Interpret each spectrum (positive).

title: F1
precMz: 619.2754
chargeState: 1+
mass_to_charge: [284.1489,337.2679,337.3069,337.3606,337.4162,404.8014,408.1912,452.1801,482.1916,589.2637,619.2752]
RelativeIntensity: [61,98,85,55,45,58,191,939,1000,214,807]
label: ["C14H22NO5+",null,null,null,null,null,"C23H26N3O4+","C24H26N3O6+","C25H28N3O7+","C32H37N4O7+","precursor"]
ID: C33H39N4O8+; most likely C33H38N4O8 as [M+H]+. No structure assigned. Confidence 0.74. Retention time: 5.2 min.

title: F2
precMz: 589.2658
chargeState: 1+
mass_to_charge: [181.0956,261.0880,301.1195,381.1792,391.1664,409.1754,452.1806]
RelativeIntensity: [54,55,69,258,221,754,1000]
label: [null,"C13H13N2O4+","C16H17N2O4+",null,"C23H23N2O4+","C23H25N2O5+","C24H26N3O6+"]
ID: C32H37N4O7+; most likely C32H36N4O7 as [M+H]+. No structure assigned. Confidence 0.76. Retention time: 5.3 min.

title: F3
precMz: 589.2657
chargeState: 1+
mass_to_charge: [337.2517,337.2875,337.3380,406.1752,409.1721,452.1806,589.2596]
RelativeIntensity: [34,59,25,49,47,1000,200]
label: [null,null,null,"C23H24N3O4+",null,"C24H26N3O6+","precursor"]
ID: C32H37N4O7+; most likely C32H36N4O7 as [M+H]+. No structure assigned. A better scan would help confirm this. Confidence 0.71. Retention time: 5.3 min.

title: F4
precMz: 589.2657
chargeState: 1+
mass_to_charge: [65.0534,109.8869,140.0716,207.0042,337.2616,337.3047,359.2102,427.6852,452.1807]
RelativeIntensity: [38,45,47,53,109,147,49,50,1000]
label: [null,null,"C7H10NO2+",null,null,null,null,null,"C24H26N3O6+"]
ID: Best ion formula, uncertain: C32H37N4O7+. Confidence 0.63. Retention time: 5.3 min.
Chance of each structure for C32H36N4O7 [M+H]+: CN(C)c1cc(CN2Cc3ccccc3C2)c(O)c2c1CC1CC3C(N(C)C)C(=O)C(C(N)=O)=C(O)C3(O)C(=O)C1=C2O, p=0.34 | something else, p=0.66

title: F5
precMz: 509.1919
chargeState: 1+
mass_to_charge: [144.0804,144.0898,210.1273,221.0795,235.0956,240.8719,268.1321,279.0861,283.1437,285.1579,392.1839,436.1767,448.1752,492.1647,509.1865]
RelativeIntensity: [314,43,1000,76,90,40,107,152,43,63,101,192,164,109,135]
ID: Precursor loses NH3 to 492.1647. Formula candidates: C27H29N2O8+ (91% of fragment height). If C27H29N2O8+: assigned ions: 492.1647 C27H26NO8+, 448.1752 C26H26NO6+, 436.1767 C25H26NO6+, 283.1437 C17H19N2O2+, 279.0861 C14H15O6+, 268.1321 C17H18NO2+, 235.0956 C13H15O4+, 210.1273 C15H16N+, 144.0804 C10H10N+. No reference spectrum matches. Retention time: 5.4 min.

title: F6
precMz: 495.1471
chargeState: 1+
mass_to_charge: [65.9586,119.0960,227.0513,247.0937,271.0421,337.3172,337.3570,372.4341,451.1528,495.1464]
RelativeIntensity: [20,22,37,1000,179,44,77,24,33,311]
label: [null,null,null,"C12H16NaO4+","C9H12NaO8+",null,null,null,null,"precursor"]
ID: C21H28NaO12+; most likely C21H28O12 as [M+Na]+. No structure assigned. A better scan would help confirm this. Confidence 0.89. Retention time: 5.4 min.

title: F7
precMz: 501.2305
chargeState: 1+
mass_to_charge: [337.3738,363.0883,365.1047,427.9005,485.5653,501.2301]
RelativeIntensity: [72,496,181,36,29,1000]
label: [null,"C12H20NaO11+","C12H22NaO11+",null,null,"precursor"]
ID: Best ion formula, uncertain: C22H38NaO11+. Confidence 0.63. Retention time: 5.5 min.

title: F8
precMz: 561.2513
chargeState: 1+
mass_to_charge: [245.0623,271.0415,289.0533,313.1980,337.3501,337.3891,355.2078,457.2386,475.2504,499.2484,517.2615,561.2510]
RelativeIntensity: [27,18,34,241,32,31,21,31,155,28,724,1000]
label: [null,null,"C9H14NaO9+","C15H30NaO5+",null,null,null,null,"C21H40NaO10+",null,"C23H42NaO11+","precursor"]
ID: Best ion formula, uncertain: C24H42NaO13+. Another ion of the same compound would help confirm this. Confidence 0.77. Retention time: 5.5 min.

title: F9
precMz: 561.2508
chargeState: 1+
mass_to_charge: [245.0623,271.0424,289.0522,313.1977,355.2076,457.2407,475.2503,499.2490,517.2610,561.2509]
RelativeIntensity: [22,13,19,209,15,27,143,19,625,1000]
label: [null,null,null,"C15H30NaO5+",null,"C21H38NaO9+","C21H40NaO10+",null,"C23H42NaO11+","precursor"]
ID: Best ion formula, uncertain: C24H42NaO13+. Another ion of the same compound would help confirm this. Confidence 0.77. Retention time: 5.5 min.

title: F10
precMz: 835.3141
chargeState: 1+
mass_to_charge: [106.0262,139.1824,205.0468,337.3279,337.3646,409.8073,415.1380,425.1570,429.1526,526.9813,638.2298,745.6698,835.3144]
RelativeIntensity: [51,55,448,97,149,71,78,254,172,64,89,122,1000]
label: [null,null,"C9H10NaO4+",null,null,null,null,"C22H26NaO7+",null,null,null,null,"precursor"]
ID: C42H52NaO16+; most likely C42H52O16 as [M+Na]+. No structure assigned. Confidence 0.72. Retention time: 5.6 min.
Chance of each structure for C42H52O16 [M+Na]+: COc1cc(C(O)C(CO)Oc2c(OC)cc(C(O)C(CO)Oc3c(OC)cc(C4Oc5c(OC)cc(CCCO)cc5C4CO)cc3OC)cc2OC)ccc1O (in silico), p=0.20 | something else, p=0.80

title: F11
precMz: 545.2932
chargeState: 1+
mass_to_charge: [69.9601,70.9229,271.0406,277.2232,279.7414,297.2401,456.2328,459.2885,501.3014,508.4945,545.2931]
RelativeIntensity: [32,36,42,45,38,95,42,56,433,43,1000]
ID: Best ion formula, uncertain: C27H45O11+. A better scan would help confirm this. Retention time: 5.8 min.

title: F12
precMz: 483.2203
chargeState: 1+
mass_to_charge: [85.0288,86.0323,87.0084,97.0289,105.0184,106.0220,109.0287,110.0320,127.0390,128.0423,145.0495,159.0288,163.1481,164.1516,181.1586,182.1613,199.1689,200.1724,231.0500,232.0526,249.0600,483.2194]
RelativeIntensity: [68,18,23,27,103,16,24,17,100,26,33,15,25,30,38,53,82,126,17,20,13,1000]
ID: Fragments with one fitting formula: 163.1481 C12H19+, 109.0287 C6H5O2+, 105.0184 C3H5O4+, 97.0289 C5H5O2+, 87.0084 C3H3O3+, 85.0288 C4H5O2+. No formula scored well. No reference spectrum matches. Retention time: 5.8 min.

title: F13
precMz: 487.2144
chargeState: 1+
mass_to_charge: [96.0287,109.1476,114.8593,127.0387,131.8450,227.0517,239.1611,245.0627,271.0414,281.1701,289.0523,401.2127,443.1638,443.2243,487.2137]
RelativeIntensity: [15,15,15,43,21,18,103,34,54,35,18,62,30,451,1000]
label: [null,null,null,"C6H7O3+",null,"C8H12NaO6+","C12H24NaO3+","C8H14NaO7+","C9H12NaO8+",null,"C9H14NaO9+",null,null,"C20H36NaO9+","precursor"]
ID: C21H36NaO11+; most likely C21H36O11 as [M+Na]+. No structure assigned. Confidence 0.80. Retention time: 5.8 min.

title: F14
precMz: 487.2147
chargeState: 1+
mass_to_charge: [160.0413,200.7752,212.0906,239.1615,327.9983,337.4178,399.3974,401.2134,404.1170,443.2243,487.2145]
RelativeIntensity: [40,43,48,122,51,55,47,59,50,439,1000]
label: [null,null,null,"C12H24NaO3+",null,null,null,"C18H34NaO8+",null,"C20H36NaO9+","precursor"]
ID: C21H36NaO11+; most likely C21H36O11 as [M+Na]+. No structure assigned. A better scan would help confirm this. Confidence 0.76. Retention time: 5.8 min.

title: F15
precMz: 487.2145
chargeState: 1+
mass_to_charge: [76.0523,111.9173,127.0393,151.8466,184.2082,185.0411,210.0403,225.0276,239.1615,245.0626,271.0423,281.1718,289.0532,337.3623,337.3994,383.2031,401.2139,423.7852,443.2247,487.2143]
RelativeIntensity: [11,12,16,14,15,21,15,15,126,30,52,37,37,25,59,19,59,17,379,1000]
label: [null,null,"C6H7O3+",null,null,null,null,null,"C12H24NaO3+","C8H14NaO7+","C9H12NaO8+","C14H26NaO4+","C9H14NaO9+",null,null,"C18H32NaO7+","C18H34NaO8+",null,"C20H36NaO9+","precursor"]
ID: C21H36NaO11+; most likely C21H36O11 as [M+Na]+. No structure assigned. Confidence 0.79. Retention time: 5.8 min.

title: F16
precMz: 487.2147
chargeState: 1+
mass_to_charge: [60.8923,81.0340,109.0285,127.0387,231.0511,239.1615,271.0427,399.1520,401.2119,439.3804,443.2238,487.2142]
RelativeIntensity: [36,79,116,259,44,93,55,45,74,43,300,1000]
label: [null,"C5H5O+","C6H5O2+","C6H7O3+","C9H11O7+","C12H24NaO3+","C9H12NaO8+",null,null,null,"C20H36NaO9+","precursor"]
ID: C21H36NaO11+; most likely C21H36O11 as [M+Na]+. No structure assigned. A better scan would help confirm this. Confidence 0.76. Retention time: 5.8 min.

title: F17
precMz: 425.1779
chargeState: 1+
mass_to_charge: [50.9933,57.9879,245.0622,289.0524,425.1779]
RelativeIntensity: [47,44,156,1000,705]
label: [null,null,"C8H14NaO7+","C9H14NaO9+","precursor"]
ID: Best ion formula, uncertain: C19H30NaO9+. Confidence 0.58. Retention time: 5.9 min.
Chance of each structure for C19H30O9 [M+Na]+: C=CC(C)(CCC=C(C)C)OC1OC(COC(=O)CC(=O)O)C(O)C(O)C1O, p=0.23 | CC(C)=CCCC(C)=CCOC1OC(COC(=O)CC(=O)O)C(O)C(O)C1O, p=0.04 | something else, p=0.73

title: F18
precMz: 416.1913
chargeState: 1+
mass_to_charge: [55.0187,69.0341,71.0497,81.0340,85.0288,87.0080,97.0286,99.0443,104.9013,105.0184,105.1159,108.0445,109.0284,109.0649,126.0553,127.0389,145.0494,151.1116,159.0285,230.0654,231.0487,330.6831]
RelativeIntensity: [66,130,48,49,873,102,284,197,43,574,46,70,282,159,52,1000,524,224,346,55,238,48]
label: ["C3H3O+","C4H5O+","C4H7O+","C5H5O+","C4H5O2+","C3H3O3+","C5H5O2+","C5H7O2+",null,"C3H5O4+",null,null,"C6H5O2+","C7H9O+",null,"C6H7O3+","C6H9O4+","C10H15O+","C6H7O5+","C9H12NO6+",null,null]
ID: [M+NH4]+ of C19H26O9; a weak lead is Cc1ccc(C(C)C)cc1OC1OC(COC(=O)CC(=O)O)C(O)C(O)C1O or something close to it. Confidence 0.51. Retention time: 6.0 min.
Chance of each structure for C19H26O9 [M+NH4]+: Cc1ccc(C(C)C)cc1OC1OC(COC(=O)CC(=O)O)C(O)C(O)C1O, p=0.26 | Cc1ccc(C(C)C)c(OC2OC(COC(=O)CC(=O)O)C(O)C(O)C2O)c1 (in silico), p=0.03 | something else, p=0.71

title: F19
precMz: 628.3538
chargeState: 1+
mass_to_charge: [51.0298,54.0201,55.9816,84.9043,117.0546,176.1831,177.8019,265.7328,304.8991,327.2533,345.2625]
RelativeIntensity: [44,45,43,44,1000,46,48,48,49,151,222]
label: [null,null,null,null,"C5H9O3+",null,null,null,null,"C19H35O4+","C19H37O5+"]
ID: C28H54NO14+; most likely C28H50O14 as [M+NH4]+. No structure assigned. A better scan would help confirm this. Confidence 0.88. Retention time: 6.0 min.

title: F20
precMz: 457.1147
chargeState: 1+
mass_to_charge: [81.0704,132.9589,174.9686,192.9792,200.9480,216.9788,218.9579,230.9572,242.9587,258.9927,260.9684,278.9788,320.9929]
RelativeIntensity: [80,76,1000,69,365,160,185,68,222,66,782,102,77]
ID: Fragments with one fitting formula: 81.0704 C6H9+. Formula candidates: C19H22N4NaO6S+ (100% of fragment height). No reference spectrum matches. Retention time: 6.1 min.

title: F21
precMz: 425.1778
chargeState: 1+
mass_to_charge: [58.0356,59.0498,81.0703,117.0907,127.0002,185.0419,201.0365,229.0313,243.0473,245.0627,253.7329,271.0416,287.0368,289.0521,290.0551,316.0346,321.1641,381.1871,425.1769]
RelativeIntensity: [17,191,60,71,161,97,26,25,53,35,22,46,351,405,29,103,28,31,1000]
label: [null,"C3H7O+","C6H9+","C6H13O2+","C3H4NaO4+","C6H10NaO5+","C6H10NaO6+","C7H10NaO7+","C8H12NaO7+","C8H14NaO7+",null,"C9H12NaO8+","C9H12NaO9+","C9H14NaO9+",null,null,null,"C18H30NaO7+","precursor"]
ID: C19H30NaO9+; most likely C19H30O9 as [M+Na]+. No structure assigned. A better scan would help confirm this. Confidence 0.92. Retention time: 6.2 min.
Chance of each structure for C19H30O9 [M+Na]+: C=CC(C)(CCC=C(C)C)OC1OC(COC(=O)CC(=O)O)C(O)C(O)C1O, p=0.21 | CC(C)=CCCC(C)=CCOC1OC(COC(=O)CC(=O)O)C(O)C(O)C1O, p=0.15 | something else, p=0.64

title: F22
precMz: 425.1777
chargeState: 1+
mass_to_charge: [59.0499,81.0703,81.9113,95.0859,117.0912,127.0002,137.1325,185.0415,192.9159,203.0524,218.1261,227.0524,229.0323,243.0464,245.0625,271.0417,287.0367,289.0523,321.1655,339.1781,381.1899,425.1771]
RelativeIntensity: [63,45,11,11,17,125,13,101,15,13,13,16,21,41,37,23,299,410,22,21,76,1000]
label: ["C3H7O+","C6H9+",null,null,"C6H13O2+","C3H4NaO4+",null,"C6H10NaO5+",null,null,null,null,"C7H10NaO7+",null,"C8H14NaO7+","C9H12NaO8+","C9H12NaO9+","C9H14NaO9+",null,"C16H28NaO6+","C18H30NaO7+","precursor"]
ID: [M+Na]+ of C19H30O9; a weak lead is C=CC(C)(CCC=C(C)C)OC1OC(COC(=O)CC(=O)O)C(O)C(O)C1O or something close to it. Confidence 0.50. Retention time: 6.2 min.
Chance of each structure for C19H30O9 [M+Na]+: C=CC(C)(CCC=C(C)C)OC1OC(COC(=O)CC(=O)O)C(O)C(O)C1O, p=0.24 | CC(C)=CCCC(C)=CCOC1OC(COC(=O)CC(=O)O)C(O)C(O)C1O, p=0.16 | something else, p=0.60

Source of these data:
Source: Pyrrosia lingua
Acquired on: Orbitrap Fusion
Run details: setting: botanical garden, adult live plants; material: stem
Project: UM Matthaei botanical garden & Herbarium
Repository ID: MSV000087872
